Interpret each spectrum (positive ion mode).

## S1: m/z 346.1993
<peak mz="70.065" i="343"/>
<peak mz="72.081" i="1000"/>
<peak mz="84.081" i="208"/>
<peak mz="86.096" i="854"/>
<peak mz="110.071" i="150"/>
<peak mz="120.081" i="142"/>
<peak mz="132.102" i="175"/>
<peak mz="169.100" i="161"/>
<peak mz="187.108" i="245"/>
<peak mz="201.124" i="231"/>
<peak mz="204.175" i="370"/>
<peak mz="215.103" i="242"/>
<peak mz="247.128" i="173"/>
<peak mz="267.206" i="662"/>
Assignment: Best ion formula, uncertain: C15H28N3O6+. A better scan would help confirm this. Retention time: 2.0 min.
Ranked candidates for C15H27N3O6 [M+H]+: Leu-Asp-Val, CC(C)CC(N)C(=O)NC(CC(=O)O)C(=O)NC(C(=O)O)C(C)C: 0.08; Val-Asp-Ile, CCC(C)C(NC(=O)C(CC(=O)O)NC(=O)C(N)C(C)C)C(=O)O: 0.06; Val-Asp-Leu, CC(C)CC(NC(=O)C(CC(=O)O)NC(=O)C(N)C(C)C)C(=O)O: 0.04; Ile-Asp-Val, CCC(C)C(N)C(=O)NC(CC(=O)O)C(=O)NC(C(=O)O)C(C)C: 0.03; not listed: 0.79
Peak assignments: m/z 247.128 C10H19N2O5+; m/z 215.103 C9H15N2O4+; m/z 204.175 C14H22N+; m/z 201.124 C9H17N2O3+; m/z 187.108 C8H15N2O3+; m/z 132.102 C6H14NO2+; m/z 120.081 C8H10N+; m/z 110.071 C5H8N3+; m/z 86.096 C5H12N+; m/z 84.081 C5H10N+; m/z 72.081 C4H10N+; m/z 70.065 C4H8N+

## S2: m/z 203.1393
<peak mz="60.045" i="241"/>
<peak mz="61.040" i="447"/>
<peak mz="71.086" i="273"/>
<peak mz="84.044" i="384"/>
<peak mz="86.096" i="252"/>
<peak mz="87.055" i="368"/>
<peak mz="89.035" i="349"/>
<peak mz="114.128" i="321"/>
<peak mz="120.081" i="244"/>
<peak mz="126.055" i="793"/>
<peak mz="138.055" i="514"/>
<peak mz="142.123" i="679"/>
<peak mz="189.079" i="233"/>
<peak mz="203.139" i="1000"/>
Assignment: C9H19N2O3+; most likely C9H18N2O3 as [M+H]+. No structure assigned. Retention time: 2.0 min.
Peak assignments: m/z 203.139 precursor; m/z 142.123 C8H16NO+; m/z 126.055 C6H8NO2+; m/z 120.081 C8H10N+; m/z 114.128 C7H16N+; m/z 89.035 C2H5N2O2+; m/z 87.055 C3H7N2O+; m/z 86.096 C5H12N+; m/z 84.044 C4H6NO+; m/z 71.086 C5H11+; m/z 60.045 C2H6NO+

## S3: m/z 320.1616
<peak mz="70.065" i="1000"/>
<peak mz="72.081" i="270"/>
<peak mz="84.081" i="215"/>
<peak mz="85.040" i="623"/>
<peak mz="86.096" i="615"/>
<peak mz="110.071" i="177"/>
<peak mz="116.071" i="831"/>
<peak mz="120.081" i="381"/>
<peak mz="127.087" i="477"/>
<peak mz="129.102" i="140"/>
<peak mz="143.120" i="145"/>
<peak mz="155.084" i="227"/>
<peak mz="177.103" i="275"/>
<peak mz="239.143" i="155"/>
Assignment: Best ion formula, uncertain: C13H26N3O4S+. Retention time: 2.0 min.
Peak assignments: m/z 239.143 C9H23N2O3S+; m/z 177.103 C10H13N2O+; m/z 129.102 C6H13N2O+; m/z 127.087 C6H11N2O+; m/z 120.081 C8H10N+; m/z 116.071 C5H10NO2+; m/z 110.071 C5H8N3+; m/z 86.096 C5H12N+; m/z 85.040 C3H5N2O+; m/z 84.081 C5H10N+; m/z 72.081 C4H10N+; m/z 70.065 C4H8N+

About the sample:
Organism: Mus musculus
Instrument: Q-Exactive
Preparation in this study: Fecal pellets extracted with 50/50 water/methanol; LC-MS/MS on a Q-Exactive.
Sample metadata: dose: 8 weeks; genotype: LDLR knockout; treatment: intermittent hypoxia (IHH); extract: 50/50 water/methanol; setting: In chamber; cage: 1; time: collection 13; material: feces; medium: high-fat diet; latitude and longitude as deposited: 32.84 N, 117.26 W
Dataset: Mouse Fecal Metabolites
Keywords: Mouse, Fecal, Feces
